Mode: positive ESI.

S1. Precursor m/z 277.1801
83.086 115 C6H11+
115.054 156 C9H7+
117.067 188
137.059 93 C8H9O2+
145.064 519 C10H9O+
146.069 71
162.065 65
177.091 999 C11H13O2+
189.090 129 C12H13O2+ (C5H12O lost)
259.165 163
Annotation: [M+H-H2O]+ of C17H26O4, probably 6-Gingerol, CCCCCC(O)CC(=O)CCc1ccc(O)c(OC)c1. Class: Phenols. Observed at 212 s.
Ranked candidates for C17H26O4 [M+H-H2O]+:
  6-Gingerol, CCCCCC(O)CC(=O)CCc1ccc(O)c(OC)c1 73%
  not listed 27%

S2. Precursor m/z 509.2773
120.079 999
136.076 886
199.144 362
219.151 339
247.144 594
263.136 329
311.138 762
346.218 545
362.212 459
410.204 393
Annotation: Fragments with one fitting formula: 136.076 C8H10NO+. Observed at 213 s.

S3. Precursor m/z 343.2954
81.069 50 C6H9+
95.085 22
133.088 20
143.103 21
183.175 26
223.168 26
240.232 999 C15H30NO+
241.236 246
Annotation: The ion is C19H39N2O3+. Class: Carboxylic acids and derivatives. A better scan would help confirm this. Observed at 218 s.

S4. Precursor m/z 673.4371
89.059 101 C4H9O2+
133.086 112 C6H13O3+
171.137 999 C10H19O2+
172.141 72
177.111 51 C8H17O4+
215.164 23
Annotation: [M+H]+ of C32H64O14; best candidate, uncertain: CCCCCCCC(=O)OCCOCCOCCOCCOCCOCCOCCOCCOCCOCCOCCOCCO. Class: Fatty Acyls. Observed at 232 s.
Ranked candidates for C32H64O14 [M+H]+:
  CCCCCCCC(=O)OCCOCCOCCOCCOCCOCCOCCOCCOCCOCCOCCOCCO 69%
  CCCCC(CC)C(=O)OCCOCCOCCOCCOCCOCCOCCOCCOCCOCCOCCOCCO 8%
  not listed 23%

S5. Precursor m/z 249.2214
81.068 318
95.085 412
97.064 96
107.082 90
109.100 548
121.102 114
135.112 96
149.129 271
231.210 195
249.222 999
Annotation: Losses from the precursor: H2O to 231.210. Fragments with one fitting formula: 109.100 C8H13+, 95.085 C7H11+. Observed at 242 s.

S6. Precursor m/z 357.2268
81.072 146
93.071 179
95.084 518
107.084 378 C8H11+
121.101 575 C9H13+
135.116 350 C10H15+
149.132 180 C11H17+
177.163 999 C13H21+
178.165 196
237.193 117
Annotation: Tentative composition C19H33O6+. This spectrum alone may not be enough to confirm it. Observed at 271 s.

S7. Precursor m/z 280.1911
95.085 27 C7H11+
150.091 106 C9H12NO+
176.063 25
194.085 35
195.090 52
223.072 60
224.128 320 C12H18NO3+ (C4H8 lost)
225.132 79
251.070 69
280.191 999 C16H26NO3+ precursor
Annotation: Ion C16H26NO3+, likely [M+H]+ of C16H25NO3; structure open. Observed at 279 s.

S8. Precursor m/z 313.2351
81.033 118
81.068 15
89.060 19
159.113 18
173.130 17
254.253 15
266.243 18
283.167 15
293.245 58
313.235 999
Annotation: Fragments with one fitting formula: 89.060 C4H9O2+. Observed at 280 s.

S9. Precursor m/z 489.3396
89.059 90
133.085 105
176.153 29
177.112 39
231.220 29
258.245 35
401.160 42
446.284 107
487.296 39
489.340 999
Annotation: Fragments with one fitting formula: 133.085 C6H13O3+, 89.059 C4H9O2+. Observed at 287 s.

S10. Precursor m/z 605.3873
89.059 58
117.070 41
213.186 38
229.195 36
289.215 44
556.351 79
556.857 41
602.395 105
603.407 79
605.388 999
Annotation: Fragments with one fitting formula: 117.070 C9H9+, 89.059 C4H9O2+. Observed at 288 s.

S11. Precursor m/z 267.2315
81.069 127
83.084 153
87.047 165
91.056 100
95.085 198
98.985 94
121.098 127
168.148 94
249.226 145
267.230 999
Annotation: The ion is C17H31O2+. Observed at 291 s.

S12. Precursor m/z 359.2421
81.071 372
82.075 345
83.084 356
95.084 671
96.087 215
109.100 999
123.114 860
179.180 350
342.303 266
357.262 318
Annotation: The ion is C19H35O6+. A better scan would help confirm this. Much of the strong signal is not assigned to this ion. Observed at 293 s.

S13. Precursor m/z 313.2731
79.054 301 C6H7+
81.068 606
83.083 275
91.052 270
93.069 389 C7H9+
95.085 559 C7H11+
121.101 361 C9H13+
147.116 324 C11H15+
259.239 281
295.263 999 C19H35O2+ (H2O lost)
Annotation: Ion C19H37O3+, likely [M+H]+ of C19H36O3; structure open. Observed at 304 s.

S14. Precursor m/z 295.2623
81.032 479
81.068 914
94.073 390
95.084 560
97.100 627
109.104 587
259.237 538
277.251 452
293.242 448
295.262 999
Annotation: The ion is C19H35O2+. Much of the strong signal is not assigned to this ion. Observed at 304 s.

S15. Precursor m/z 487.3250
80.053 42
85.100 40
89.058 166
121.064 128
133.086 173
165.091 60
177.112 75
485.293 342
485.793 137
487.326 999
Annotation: Fragments with one fitting formula: 165.091 C10H13O2+, 133.086 C6H13O3+, 121.064 C8H9O+, 85.100 C6H13+. Observed at 316 s.

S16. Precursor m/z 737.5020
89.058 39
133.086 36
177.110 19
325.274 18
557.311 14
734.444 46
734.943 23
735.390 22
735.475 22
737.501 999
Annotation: Tentative composition C36H74NaO13+. Observed at 330 s.

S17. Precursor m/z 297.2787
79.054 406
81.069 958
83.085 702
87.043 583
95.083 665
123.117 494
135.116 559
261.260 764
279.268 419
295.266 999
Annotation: The ion is C19H37O2+. Observed at 330 s.

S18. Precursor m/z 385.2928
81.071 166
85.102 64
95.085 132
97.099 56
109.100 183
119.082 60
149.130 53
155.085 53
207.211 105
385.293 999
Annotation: Fragments with one fitting formula: 155.085 C12H11+, 95.085 C7H11+. Observed at 336 s.

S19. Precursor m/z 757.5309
89.059 87 C4H9O2+
133.085 112 C6H13O3+
177.112 61 C8H17O4+
255.232 999 C16H31O2+
256.235 171
299.258 21
387.310 20
Annotation: [M+H]+ of C38H76O14; a weak lead is CCCCCCCCCCCCCC(=O)OCCOCCOCCOCCOCCOCCOCCOCCOCCOCCOCCOCCO or something close to it. Observed at 353 s.
Ranked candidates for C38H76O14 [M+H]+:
  CCCCCCCCCCCCCC(=O)OCCOCCOCCOCCOCCOCCOCCOCCOCCOCCOCCOCCO 43%
  not listed 57%

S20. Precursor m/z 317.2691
81.069 130 C6H9+
83.084 74
95.085 201 C7H11+
97.100 61 C7H13+
109.101 109 C8H13+
111.118 43
123.116 39
211.205 39
255.232 999 C16H31O2+ (C2H6O2 lost)
256.234 164
Annotation: [M+H]+ of C18H36O4; a weak lead is 2-(2-hydroxyethoxy)ethyl tetradecanoate, CCCCCCCCCCCCCC(=O)OCCOCCO or something close to it. A better scan would help confirm this. Observed at 361 s.
Ranked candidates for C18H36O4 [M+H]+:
  2-(2-hydroxyethoxy)ethyl tetradecanoate, CCCCCCCCCCCCCC(=O)OCCOCCO 56%
  not listed 44%

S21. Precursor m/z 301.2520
81.032 972 C5H5O+
81.068 264 C6H9+
83.084 269
93.069 283 C7H9+
95.048 999 C6H7O+
95.085 512 C7H11+
107.049 265 C7H7O+
109.102 280 C8H13+
282.316 225
301.251 607 C21H33O+ precursor
Annotation: The ion is C21H33O+. A better scan would help confirm this. Observed at 367 s.
Ranked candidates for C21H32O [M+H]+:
  2-[(1E,8Z,11Z)-heptadeca-1,8,11-trienyl]furan, CCCCCC=CCC=CCCCCCC=Cc1ccco1 17%
  not listed 83%

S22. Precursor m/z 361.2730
81.033 978 C5H5O+
81.070 414 C6H9+
95.048 979 C6H7O+
107.049 208 C7H7O+
123.116 210 C9H15+
135.117 208 C10H15+
189.128 218
205.157 262 C14H21O+
301.252 999 C21H33O+ (C2H4O2 lost)
302.255 263
Annotation: Tentative composition C23H37O3+. Observed at 368 s.

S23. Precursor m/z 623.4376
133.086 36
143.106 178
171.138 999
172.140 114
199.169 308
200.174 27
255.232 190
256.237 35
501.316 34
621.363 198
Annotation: Tentative formulas, best first: C33H59N4O7+ (70% of fragment height). Fragments with one fitting formula: 171.138 C10H19O2+. Observed at 370 s.

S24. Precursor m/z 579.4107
89.060 21
133.085 22
143.107 105 C8H15O2+
171.137 999 C10H19O2+
172.140 107
199.169 48 C12H23O2+
255.232 120 C16H31O2+
259.243 27
577.373 47
Annotation: [M+H]+ of C30H58O10; a weak lead is CCCCCCCC(=O)OCCOCCOCCOCCOCCOCCOCCOC(=O)CCCCCCC or something close to it. Observed at 373 s.
Ranked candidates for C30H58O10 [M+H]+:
  CCCCCCCC(=O)OCCOCCOCCOCCOCCOCCOCCOC(=O)CCCCCCC 40%
  CCCCCCCC(=O)OCCOCCOCCOCCOCCOCCOCCOC(=O)C(CC)CCCC 12%
  CCCCCCCCCC(=O)OCCOCCOCCOCCOCCOCCOCCOC(=O)CCCCC 7%
  CCCCC(CC)C(=O)OCCOCCOCCOCCOCCOCCOCCOC(=O)C(CC)CCCC 4%
  not listed 37%

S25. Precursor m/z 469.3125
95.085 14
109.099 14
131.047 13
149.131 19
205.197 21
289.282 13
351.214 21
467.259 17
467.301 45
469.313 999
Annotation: Fragments with one fitting formula: 149.131 C11H17+, 95.085 C7H11+. Observed at 385 s.

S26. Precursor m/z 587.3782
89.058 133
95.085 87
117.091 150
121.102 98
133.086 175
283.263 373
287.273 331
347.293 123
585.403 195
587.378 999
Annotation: Fragments with one fitting formula: 133.086 C6H13O3+, 117.091 C6H13O2+, 95.085 C7H11+. Observed at 386 s.

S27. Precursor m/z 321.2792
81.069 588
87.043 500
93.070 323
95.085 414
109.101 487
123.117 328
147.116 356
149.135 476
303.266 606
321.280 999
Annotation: Losses from the precursor: H2O to 303.266. Fragments with one fitting formula: 147.116 C11H15+, 123.117 C9H15+, 109.101 C8H13+, 95.085 C7H11+, 93.070 C7H9+, 81.069 C6H9+. Observed at 386 s.

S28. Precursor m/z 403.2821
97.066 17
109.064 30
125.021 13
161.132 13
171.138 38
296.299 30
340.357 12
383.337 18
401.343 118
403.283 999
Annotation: Fragments with one fitting formula: 171.138 C10H19O2+, 161.132 C12H17+. Observed at 387 s.

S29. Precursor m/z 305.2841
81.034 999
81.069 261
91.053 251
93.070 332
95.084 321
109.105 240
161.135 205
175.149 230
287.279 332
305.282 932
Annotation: The ion is C21H37O+. Observed at 416 s.

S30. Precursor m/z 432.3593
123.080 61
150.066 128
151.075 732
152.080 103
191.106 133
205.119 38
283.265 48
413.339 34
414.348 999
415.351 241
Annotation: Losses from the precursor: H2O to 414.348. Fragments with one fitting formula: 123.080 C8H11O+. Observed at 421 s.

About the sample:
Sample origin: Homo sapiens
MS platform: maXis
Method: maXis QTOF LC-MS
Data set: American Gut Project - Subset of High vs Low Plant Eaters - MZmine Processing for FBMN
